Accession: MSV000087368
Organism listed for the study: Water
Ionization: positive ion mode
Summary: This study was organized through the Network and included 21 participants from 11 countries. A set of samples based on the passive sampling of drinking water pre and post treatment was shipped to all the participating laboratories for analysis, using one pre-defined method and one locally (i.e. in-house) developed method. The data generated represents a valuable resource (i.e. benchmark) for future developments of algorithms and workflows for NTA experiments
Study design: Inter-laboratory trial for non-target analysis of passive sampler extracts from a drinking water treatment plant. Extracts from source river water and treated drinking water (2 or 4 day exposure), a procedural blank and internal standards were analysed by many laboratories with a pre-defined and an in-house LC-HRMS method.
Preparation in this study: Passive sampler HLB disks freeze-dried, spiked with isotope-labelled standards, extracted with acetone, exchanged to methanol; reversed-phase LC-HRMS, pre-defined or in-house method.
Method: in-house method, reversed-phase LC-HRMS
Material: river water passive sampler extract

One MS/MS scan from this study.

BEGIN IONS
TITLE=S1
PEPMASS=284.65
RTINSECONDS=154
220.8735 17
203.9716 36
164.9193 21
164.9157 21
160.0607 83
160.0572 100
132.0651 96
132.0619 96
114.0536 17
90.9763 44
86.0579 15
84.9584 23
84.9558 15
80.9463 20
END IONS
Likely inorganic or metal-containing ion. A better scan would help confirm this. Estimated probability 0.78.
